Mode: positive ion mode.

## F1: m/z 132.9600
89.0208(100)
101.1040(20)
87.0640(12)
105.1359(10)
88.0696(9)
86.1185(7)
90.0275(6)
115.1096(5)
Reads as inorganic or metal-containing ion. This scan alone may not settle the call. Estimated probability 0.78. RT = 0.1 min

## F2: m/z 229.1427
211.1350(100) "C12H19O3+"
147.0646(43) "C6H11O4+"
129.0715(39)
193.1287(11)
111.0852(8)
141.1721(4)
197.0235(4)
83.1177(4)
Likely formula C12H20O4 ([M+H]+, ion C12H21O4+). Estimated probability 0.72. RT = 0.1 min

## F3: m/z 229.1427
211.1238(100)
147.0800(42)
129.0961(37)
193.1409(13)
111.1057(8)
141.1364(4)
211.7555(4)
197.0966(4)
Best ion formula, uncertain: C12H21O4+. This scan alone may not settle the call. Some main peaks are unassigned, so the spectrum may be mixed. RT = 0.1 min

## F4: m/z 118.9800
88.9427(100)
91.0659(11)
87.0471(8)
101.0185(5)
Reads as inorganic or metal-containing ion. This scan alone may not settle the call. Estimated probability 0.78. RT = 0.2 min

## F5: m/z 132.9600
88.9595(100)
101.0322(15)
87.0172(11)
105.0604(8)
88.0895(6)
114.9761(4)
Reads as inorganic or metal-containing ion. This scan alone may not settle the call. Estimated probability 0.78. RT = 0.2 min

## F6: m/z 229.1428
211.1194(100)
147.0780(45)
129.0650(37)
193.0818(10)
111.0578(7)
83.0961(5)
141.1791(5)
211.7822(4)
Best ion formula, uncertain: C12H21O4+. This scan alone may not settle the call. Some main peaks are unassigned, so the spectrum may be mixed. RT = 0.2 min

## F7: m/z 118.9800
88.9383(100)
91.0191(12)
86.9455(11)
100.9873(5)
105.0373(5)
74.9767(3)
Reads as inorganic or metal-containing ion. Estimated probability 0.65. RT = 0.2 min

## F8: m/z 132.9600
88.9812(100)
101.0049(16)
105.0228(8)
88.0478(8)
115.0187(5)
Reads as inorganic or metal-containing ion. This scan alone may not settle the call. Estimated probability 0.78. RT = 0.2 min

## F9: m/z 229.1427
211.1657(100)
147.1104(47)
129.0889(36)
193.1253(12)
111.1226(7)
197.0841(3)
Best ion formula, uncertain: C12H21O4+. This scan alone may not settle the call. Some main peaks are unassigned, so the spectrum may be mixed. RT = 0.2 min

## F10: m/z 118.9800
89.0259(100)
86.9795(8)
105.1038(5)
Reads as inorganic or metal-containing ion. This scan alone may not settle the call. Estimated probability 0.78. RT = 0.2 min

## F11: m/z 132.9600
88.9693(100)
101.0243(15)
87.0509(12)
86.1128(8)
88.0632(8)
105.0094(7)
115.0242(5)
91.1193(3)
Reads as inorganic or metal-containing ion. This scan alone may not settle the call. Estimated probability 0.78. RT = 0.2 min

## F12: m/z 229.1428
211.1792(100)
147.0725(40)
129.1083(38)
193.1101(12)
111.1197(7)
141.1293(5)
Best ion formula, uncertain: C12H21O4+. This scan alone may not settle the call. Some main peaks are unassigned, so the spectrum may be mixed. RT = 0.2 min

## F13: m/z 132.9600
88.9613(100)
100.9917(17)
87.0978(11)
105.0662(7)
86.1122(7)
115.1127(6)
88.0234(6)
Reads as inorganic or metal-containing ion. This scan alone may not settle the call. Estimated probability 0.78. RT = 0.2 min

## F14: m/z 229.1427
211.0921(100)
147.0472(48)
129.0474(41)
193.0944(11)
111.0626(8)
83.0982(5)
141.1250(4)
Best ion formula, uncertain: C12H21O4+. This scan alone may not settle the call. Some main peaks are unassigned, so the spectrum may be mixed. RT = 0.2 min

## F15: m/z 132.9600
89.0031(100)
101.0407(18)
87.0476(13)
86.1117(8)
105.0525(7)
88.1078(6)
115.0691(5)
Reads as inorganic or metal-containing ion. This scan alone may not settle the call. Estimated probability 0.78. RT = 0.2 min

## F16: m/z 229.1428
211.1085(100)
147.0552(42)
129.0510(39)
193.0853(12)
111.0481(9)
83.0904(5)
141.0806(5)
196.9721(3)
The ion is C12H21O4+. This scan alone may not settle the call. Some main peaks are unassigned, so the spectrum may be mixed. RT = 0.2 min

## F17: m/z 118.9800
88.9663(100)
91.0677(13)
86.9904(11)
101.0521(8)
Reads as inorganic or metal-containing ion. This scan alone may not settle the call. Estimated probability 0.78. RT = 0.2 min

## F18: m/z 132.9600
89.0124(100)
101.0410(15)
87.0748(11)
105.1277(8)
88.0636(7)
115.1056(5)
Reads as inorganic or metal-containing ion. This scan alone may not settle the call. Estimated probability 0.78. RT = 0.3 min

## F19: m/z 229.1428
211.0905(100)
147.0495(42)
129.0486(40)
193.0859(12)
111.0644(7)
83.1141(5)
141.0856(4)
Best ion formula, uncertain: C12H21O4+. This scan alone may not settle the call. Some main peaks are unassigned, so the spectrum may be mixed. RT = 0.3 min

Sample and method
Mass spectrometer: LTQ Orbitrap Velos (Thermo Scientific)
Sample metadata: run type: pooled QC
Study: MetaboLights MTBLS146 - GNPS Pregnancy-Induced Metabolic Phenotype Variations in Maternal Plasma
Tags: Homo sapiens
Repository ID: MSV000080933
